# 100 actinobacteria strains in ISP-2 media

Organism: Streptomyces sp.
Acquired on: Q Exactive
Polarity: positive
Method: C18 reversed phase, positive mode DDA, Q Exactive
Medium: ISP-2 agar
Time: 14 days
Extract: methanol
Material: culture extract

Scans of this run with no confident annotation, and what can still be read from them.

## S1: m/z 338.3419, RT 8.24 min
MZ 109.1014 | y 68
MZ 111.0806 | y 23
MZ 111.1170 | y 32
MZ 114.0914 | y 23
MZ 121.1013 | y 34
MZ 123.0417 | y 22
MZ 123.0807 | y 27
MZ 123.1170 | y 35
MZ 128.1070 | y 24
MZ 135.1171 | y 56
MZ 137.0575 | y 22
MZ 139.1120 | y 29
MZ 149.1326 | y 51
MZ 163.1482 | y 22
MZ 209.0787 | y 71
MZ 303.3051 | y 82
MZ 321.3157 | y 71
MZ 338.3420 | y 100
A weak lead: FA 22:1 amide, C22H43NO, [M+H]+. (p = 0.59).
Assigned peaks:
  109.1014: C8H13+
  111.0806: C7H11O+
  111.1170: C8H15+
  114.0914: C6H12NO+
  121.1013: C9H13+
  123.1170: C9H15+
  128.1070: C7H14NO+
  135.1171: C10H15+
  139.1120: C9H15O+
  149.1326: C11H17+
  163.1482: C12H19+
  303.3051: C22H39+
  321.3157: C22H41O+
  338.3420: precursor

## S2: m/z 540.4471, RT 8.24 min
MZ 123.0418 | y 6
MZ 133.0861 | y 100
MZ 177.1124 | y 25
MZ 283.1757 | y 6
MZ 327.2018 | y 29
[M+NH4]+ of C28H58O8; a weak lead is CCCCCCCCCCCCCCOCCOCCOCCOCCOCCOCCOCCO or something close to it. Class: Organooxygen compounds. (p = 0.51).
Assigned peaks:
  283.1757: C12H27O7+
  327.2018: C14H31O8+
Possible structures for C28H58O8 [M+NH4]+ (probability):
  CCCCCCCCCCCCCCOCCOCCOCCOCCOCCOCCOCCO 0.51
  CCCCCCCCCCCCC(C)OCCOCCOCCOCCOCCOCCOCCO (in silico) 0.03
  something else 0.46

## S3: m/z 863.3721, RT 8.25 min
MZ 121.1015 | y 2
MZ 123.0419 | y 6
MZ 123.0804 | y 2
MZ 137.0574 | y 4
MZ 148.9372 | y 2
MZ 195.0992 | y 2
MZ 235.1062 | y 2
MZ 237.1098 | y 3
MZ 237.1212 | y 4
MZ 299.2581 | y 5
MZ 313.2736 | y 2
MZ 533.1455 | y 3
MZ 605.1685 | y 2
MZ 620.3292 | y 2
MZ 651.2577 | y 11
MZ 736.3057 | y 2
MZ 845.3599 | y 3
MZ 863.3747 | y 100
Neutral losses: H2O to 845.3599. Fragments with one fitting formula: 121.1015 C9H13+. No confident formula. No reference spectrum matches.

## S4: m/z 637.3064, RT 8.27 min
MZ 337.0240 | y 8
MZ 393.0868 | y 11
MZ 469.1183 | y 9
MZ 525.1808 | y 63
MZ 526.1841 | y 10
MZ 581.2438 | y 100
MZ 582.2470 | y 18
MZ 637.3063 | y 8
Best ion formula, uncertain: C33H51O8P2+. (p = 0.58).
Assigned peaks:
  337.0240: C11H15O8P2+
  393.0868: C15H23O8P2+
  469.1183: C21H27O8P2+
  525.1808: C25H35O8P2+
  581.2438: C29H43O8P2+
  637.3063: precursor
Possible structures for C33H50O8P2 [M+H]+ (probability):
  CC(C)(C)c1ccc(OP2(=O)OCC3(CO2)COP(=O)(Oc2ccc(C(C)(C)C)cc2C(C)(C)C)OC3)c(C(C)(C)C)c1 0.47
  something else 0.53

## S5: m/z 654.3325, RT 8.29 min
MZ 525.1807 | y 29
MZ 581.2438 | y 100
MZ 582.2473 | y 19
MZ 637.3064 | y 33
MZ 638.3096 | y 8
Best ion formula, uncertain: C33H54NO8P2+. This spectrum alone may not be enough to confirm it. (p = 0.63).
Assigned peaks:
  525.1807: C25H35O8P2+
  581.2438: C29H43O8P2+
  637.3064: C33H51O8P2+
Possible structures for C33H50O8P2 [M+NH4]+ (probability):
  CC(C)(C)c1ccc(OP2(=O)OCC3(CO2)COP(=O)(Oc2ccc(C(C)(C)C)cc2C(C)(C)C)OC3)c(C(C)(C)C)c1 0.30
  something else 0.70

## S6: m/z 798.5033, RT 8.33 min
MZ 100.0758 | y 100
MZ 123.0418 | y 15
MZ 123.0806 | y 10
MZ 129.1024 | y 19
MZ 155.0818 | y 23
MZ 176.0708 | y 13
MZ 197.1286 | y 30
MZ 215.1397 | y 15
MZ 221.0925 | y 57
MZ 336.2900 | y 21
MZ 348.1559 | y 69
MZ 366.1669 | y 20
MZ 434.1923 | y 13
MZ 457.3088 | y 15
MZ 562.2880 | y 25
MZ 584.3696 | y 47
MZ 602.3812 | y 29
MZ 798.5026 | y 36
Fragments with one fitting formula: 129.1024 C6H13N2O+, 100.0758 C5H10NO+. No confident formula. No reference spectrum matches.

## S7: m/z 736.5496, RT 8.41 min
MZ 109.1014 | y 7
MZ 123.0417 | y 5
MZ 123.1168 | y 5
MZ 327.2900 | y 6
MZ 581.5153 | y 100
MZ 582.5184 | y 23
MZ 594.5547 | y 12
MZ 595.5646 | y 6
Best ion formula, uncertain: C39H79NO9P+. (p = 0.74).
Assigned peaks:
  109.1014: C8H13+
  123.1168: C9H15+
  327.2900: C20H39O3+
  581.5153: C36H69O5+
  595.5646: C38H75O4+

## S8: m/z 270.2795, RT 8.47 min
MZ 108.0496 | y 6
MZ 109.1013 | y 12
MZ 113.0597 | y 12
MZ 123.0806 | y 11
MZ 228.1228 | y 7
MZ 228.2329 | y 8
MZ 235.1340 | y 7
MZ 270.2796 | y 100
C17H36NO+; most likely C17H35NO as [M+H]+. No structure assigned.

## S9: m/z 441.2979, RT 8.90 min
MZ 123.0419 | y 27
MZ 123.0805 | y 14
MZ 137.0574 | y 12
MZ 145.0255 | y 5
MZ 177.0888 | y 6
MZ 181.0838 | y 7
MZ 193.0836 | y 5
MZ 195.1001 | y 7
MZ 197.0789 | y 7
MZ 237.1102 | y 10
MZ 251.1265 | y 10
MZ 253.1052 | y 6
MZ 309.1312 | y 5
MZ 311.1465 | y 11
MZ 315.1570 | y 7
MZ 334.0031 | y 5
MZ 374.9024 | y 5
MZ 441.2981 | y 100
Best ion formula, uncertain: C26H42NaO4+. This scan alone may not settle the call. (p = 0.70).
Assigned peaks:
  137.0574: C6H10NaO2+
  145.0255: C7H6NaO2+
  177.0888: C9H14NaO2+
  181.0838: C8H14NaO3+
  193.0836: C9H14NaO3+
  195.1001: C9H16NaO3+
  197.0789: C8H14NaO4+
  237.1102: C11H18NaO4+
  315.1570: C17H24NaO4+
  441.2981: precursor
Possible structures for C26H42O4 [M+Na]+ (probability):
  CCCCC=CCCCCCCCCCCCCCC1=C(O)C(=O)C(C)=C(O)C1=O 0.17
  something else 0.83

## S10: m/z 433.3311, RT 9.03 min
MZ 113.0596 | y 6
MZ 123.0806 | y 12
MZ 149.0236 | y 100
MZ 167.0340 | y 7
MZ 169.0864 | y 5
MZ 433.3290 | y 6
Best ion formula, uncertain: C27H45O4+. (p = 0.87).
Assigned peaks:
  113.0596: C6H9O2+
  149.0236: C8H5O3+
  167.0340: C8H7O4+
  169.0864: C9H13O3+
  433.3290: precursor

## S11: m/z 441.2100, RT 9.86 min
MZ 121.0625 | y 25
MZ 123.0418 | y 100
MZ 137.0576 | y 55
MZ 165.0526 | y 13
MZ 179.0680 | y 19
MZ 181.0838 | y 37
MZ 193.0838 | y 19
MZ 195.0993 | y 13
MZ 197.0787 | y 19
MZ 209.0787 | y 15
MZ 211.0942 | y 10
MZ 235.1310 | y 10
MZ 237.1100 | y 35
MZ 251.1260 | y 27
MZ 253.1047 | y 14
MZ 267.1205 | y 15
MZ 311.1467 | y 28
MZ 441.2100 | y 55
C20H34NaO9+; most likely C20H34O9 as [M+Na]+. No structure assigned. (p = 0.85).
Assigned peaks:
  121.0625: C6H10NaO+
  137.0576: C6H10NaO2+
  165.0526: C7H10NaO3+
  179.0680: C8H12NaO3+
  181.0838: C8H14NaO3+
  193.0838: C9H14NaO3+
  195.0993: C9H16NaO3+
  197.0787: C8H14NaO4+
  209.0787: C9H14NaO4+
  211.0942: C9H16NaO4+
  235.1310: C12H20NaO3+
  237.1100: C11H18NaO4+
  251.1260: C12H20NaO4+
  253.1047: C11H18NaO5+
  267.1205: C12H20NaO5+
  311.1467: C14H24NaO6+
  441.2100: precursor

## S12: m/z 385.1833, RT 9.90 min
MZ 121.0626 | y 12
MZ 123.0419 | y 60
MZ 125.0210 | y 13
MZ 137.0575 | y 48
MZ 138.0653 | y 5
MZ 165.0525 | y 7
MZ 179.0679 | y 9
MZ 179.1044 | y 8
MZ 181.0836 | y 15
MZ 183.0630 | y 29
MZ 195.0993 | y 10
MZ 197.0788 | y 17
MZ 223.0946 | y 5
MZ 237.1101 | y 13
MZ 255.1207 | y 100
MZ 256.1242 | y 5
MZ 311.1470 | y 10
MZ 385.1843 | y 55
Best ion formula, uncertain: C17H30NaO8+. (p = 0.60).
Assigned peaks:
  121.0626: C6H10NaO+
  125.0210: C4H6NaO3+
  137.0575: C6H10NaO2+
  165.0525: C7H10NaO3+
  179.0679: C8H12NaO3+
  179.1044: C9H16NaO2+
  181.0836: C8H14NaO3+
  183.0630: C7H12NaO4+
  195.0993: C9H16NaO3+
  197.0788: C8H14NaO4+
  223.0946: C10H16NaO4+
  237.1101: C11H18NaO4+
  255.1207: C11H20NaO5+
  311.1470: C14H24NaO6+
  385.1843: precursor

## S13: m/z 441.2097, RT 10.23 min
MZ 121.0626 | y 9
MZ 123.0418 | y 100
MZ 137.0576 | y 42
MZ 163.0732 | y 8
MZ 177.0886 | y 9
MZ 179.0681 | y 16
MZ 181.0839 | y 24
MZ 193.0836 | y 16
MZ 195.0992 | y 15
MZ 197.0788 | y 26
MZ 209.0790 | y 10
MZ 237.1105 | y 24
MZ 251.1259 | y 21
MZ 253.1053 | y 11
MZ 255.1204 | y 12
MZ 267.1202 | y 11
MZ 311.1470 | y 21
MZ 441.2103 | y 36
C20H34NaO9+; most likely C20H34O9 as [M+Na]+. No structure assigned. (p = 0.86).
Assigned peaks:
  121.0626: C6H10NaO+
  137.0576: C6H10NaO2+
  163.0732: C8H12NaO2+
  177.0886: C9H14NaO2+
  179.0681: C8H12NaO3+
  181.0839: C8H14NaO3+
  193.0836: C9H14NaO3+
  195.0992: C9H16NaO3+
  197.0788: C8H14NaO4+
  209.0790: C9H14NaO4+
  237.1105: C11H18NaO4+
  251.1259: C12H20NaO4+
  253.1053: C11H18NaO5+
  255.1204: C11H20NaO5+
  267.1202: C12H20NaO5+
  311.1470: C14H24NaO6+
  441.2103: precursor

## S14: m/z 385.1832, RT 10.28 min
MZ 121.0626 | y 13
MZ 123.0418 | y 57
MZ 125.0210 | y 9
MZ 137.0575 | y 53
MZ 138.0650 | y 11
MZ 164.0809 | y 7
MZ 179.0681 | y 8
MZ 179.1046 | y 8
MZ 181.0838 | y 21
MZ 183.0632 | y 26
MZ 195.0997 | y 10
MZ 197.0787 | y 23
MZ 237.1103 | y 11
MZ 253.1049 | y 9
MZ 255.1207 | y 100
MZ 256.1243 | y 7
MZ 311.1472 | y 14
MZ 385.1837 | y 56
Best ion formula, uncertain: C17H30NaO8+. (p = 0.60).
Assigned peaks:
  121.0626: C6H10NaO+
  125.0210: C4H6NaO3+
  137.0575: C6H10NaO2+
  179.0681: C8H12NaO3+
  179.1046: C9H16NaO2+
  181.0838: C8H14NaO3+
  183.0632: C7H12NaO4+
  195.0997: C9H16NaO3+
  197.0787: C8H14NaO4+
  237.1103: C11H18NaO4+
  253.1049: C11H18NaO5+
  255.1207: C11H20NaO5+
  311.1472: C14H24NaO6+
  385.1837: precursor

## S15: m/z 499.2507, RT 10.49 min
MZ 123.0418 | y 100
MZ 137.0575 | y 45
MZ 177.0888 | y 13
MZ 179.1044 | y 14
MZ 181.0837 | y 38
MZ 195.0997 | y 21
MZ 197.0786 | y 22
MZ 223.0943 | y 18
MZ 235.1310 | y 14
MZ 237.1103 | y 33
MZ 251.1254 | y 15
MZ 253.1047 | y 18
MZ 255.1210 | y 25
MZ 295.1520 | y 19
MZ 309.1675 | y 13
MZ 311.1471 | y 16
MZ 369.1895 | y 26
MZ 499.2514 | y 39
Formula candidates: C23H40NaO10+ (96% of fragment height). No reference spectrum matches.

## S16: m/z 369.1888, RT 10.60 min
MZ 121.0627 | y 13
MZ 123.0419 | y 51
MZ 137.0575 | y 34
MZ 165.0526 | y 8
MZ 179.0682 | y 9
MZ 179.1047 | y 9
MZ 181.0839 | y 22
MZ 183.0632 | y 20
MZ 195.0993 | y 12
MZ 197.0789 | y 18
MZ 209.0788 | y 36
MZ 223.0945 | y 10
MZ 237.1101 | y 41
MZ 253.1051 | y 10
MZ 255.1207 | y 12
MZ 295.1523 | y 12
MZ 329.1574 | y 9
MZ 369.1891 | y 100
C17H30NaO7+; most likely C17H30O7 as [M+Na]+. No structure assigned. (p = 0.82).
Assigned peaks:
  121.0627: C6H10NaO+
  137.0575: C6H10NaO2+
  165.0526: C7H10NaO3+
  179.0682: C8H12NaO3+
  179.1047: C9H16NaO2+
  181.0839: C8H14NaO3+
  183.0632: C7H12NaO4+
  195.0993: C9H16NaO3+
  197.0789: C8H14NaO4+
  209.0788: C9H14NaO4+
  223.0945: C10H16NaO4+
  237.1101: C11H18NaO4+
  253.1051: C11H18NaO5+
  255.1207: C11H20NaO5+
  295.1523: C14H24NaO5+
  329.1574: C14H26NaO7+
  369.1891: precursor

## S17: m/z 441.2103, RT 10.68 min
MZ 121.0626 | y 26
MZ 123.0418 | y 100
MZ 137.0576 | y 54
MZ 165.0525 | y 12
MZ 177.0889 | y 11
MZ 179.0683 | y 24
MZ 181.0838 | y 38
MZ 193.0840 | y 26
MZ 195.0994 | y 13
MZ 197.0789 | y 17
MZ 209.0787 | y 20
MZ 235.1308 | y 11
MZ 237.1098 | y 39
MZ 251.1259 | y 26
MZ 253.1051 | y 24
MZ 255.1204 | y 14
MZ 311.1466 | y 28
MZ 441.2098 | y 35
C20H34NaO9+; most likely C20H34O9 as [M+Na]+. No structure assigned. (p = 0.86).
Assigned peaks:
  121.0626: C6H10NaO+
  137.0576: C6H10NaO2+
  165.0525: C7H10NaO3+
  177.0889: C9H14NaO2+
  179.0683: C8H12NaO3+
  181.0838: C8H14NaO3+
  193.0840: C9H14NaO3+
  195.0994: C9H16NaO3+
  197.0789: C8H14NaO4+
  209.0787: C9H14NaO4+
  235.1308: C12H20NaO3+
  237.1098: C11H18NaO4+
  251.1259: C12H20NaO4+
  253.1051: C11H18NaO5+
  255.1204: C11H20NaO5+
  311.1466: C14H24NaO6+
  441.2098: precursor

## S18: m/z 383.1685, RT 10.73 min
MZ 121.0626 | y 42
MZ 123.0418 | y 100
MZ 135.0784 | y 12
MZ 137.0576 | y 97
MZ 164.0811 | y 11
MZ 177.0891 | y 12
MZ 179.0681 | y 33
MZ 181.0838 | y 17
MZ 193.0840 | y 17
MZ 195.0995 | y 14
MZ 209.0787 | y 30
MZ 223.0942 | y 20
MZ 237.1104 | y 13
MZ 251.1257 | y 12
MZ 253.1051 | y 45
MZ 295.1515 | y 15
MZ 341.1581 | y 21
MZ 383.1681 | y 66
C17H28NaO8+; most likely C17H28O8 as [M+Na]+. No structure assigned. (p = 0.82).
Assigned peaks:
  121.0626: C6H10NaO+
  135.0784: C7H12NaO+
  137.0576: C6H10NaO2+
  177.0891: C9H14NaO2+
  179.0681: C8H12NaO3+
  181.0838: C8H14NaO3+
  193.0840: C9H14NaO3+
  195.0995: C9H16NaO3+
  209.0787: C9H14NaO4+
  223.0942: C10H16NaO4+
  237.1104: C11H18NaO4+
  251.1257: C12H20NaO4+
  253.1051: C11H18NaO5+
  295.1515: C14H24NaO5+
  341.1581: C15H26NaO7+
  383.1681: precursor

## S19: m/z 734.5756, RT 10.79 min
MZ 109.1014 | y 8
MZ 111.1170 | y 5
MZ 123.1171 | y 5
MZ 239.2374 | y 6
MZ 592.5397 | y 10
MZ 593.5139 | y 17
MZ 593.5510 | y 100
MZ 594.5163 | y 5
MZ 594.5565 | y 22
Fragments with one fitting formula: 123.1171 C9H15+, 109.1014 C8H13+. Formula candidates: C40H80NO10+ (91% of fragment height); C47H76NO5+ (95% of fragment height). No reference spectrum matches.

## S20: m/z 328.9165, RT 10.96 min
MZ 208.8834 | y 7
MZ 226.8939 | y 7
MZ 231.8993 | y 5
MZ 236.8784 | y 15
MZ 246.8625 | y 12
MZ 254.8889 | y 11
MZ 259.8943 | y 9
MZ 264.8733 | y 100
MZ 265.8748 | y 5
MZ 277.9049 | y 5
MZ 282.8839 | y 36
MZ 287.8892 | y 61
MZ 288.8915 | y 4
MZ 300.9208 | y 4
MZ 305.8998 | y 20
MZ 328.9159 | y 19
Reads as inorganic or metal-containing ion. (p = 0.80)

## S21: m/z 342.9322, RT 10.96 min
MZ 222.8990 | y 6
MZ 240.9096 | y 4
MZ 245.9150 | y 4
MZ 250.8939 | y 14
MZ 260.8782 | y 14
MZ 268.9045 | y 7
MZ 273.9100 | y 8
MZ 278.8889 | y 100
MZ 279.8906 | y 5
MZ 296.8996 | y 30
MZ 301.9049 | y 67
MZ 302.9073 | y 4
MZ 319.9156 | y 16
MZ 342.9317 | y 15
Reads as inorganic or metal-containing ion. (p = 0.80)
